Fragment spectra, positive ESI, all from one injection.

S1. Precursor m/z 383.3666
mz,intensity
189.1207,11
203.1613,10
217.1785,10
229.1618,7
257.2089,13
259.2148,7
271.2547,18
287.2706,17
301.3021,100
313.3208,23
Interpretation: Best ion formula, uncertain: C28H47+. A better scan would help confirm this. Some main peaks are unassigned, so the spectrum may be mixed. Elutes at 4422 s.

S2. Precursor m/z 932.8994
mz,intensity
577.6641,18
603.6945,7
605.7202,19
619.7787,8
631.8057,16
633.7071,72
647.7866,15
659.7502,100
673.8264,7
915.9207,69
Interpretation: Best ion formula, uncertain: C60H118NO5+. A better scan would help confirm this. Elutes at 4426 s.

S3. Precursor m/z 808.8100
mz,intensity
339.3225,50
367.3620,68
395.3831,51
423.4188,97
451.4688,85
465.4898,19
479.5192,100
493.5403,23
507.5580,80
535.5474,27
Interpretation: Best ion formula, uncertain: C52H106NO4+. A better scan would help confirm this. Elutes at 4427 s.

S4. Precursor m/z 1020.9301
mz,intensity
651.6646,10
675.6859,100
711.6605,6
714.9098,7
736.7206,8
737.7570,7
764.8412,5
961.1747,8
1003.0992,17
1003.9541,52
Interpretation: Best ion formula, uncertain: C67H122NO5+. A better scan would help confirm this. Estimated probability 0.72. Elutes at 4432 s.
Peak assignments: 651.6646 = C43H87O3+; 736.7206 = C47H94NO4+; 737.7570 = C52H97O+

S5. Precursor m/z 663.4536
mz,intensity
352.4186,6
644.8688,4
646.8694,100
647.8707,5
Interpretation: The ion is C42H64O4P+. A better scan would help confirm this. Elutes at 4440 s.

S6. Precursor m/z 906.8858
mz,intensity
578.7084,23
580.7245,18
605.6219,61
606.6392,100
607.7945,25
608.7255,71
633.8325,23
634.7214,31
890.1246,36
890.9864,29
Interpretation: Best ion formula, uncertain: C58H116NO5+. A better scan would help confirm this. Elutes at 4436 s.

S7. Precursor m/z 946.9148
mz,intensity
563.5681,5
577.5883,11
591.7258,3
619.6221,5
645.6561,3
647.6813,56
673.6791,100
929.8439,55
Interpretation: Best ion formula, uncertain: C61H120NO5+. A better scan would help confirm this. Elutes at 4435 s.

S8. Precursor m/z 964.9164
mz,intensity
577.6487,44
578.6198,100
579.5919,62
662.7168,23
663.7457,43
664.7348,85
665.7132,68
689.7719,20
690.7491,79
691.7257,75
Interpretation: Best ion formula, uncertain: C61H120NO6+. The selected precursor is its M+2 isotope peak. Elutes at 4424 s.

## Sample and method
Source: Homo sapiens
MS platform: LTQ Orbitrap Velos
Preparation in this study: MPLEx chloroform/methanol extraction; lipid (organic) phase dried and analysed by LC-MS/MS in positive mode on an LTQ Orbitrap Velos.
Sample metadata: time: 18 hours; treatment: MERS-CoV delta16 mutant infection; material: Calu-3 2B4 cells; method: lipidomics, positive mode
Project: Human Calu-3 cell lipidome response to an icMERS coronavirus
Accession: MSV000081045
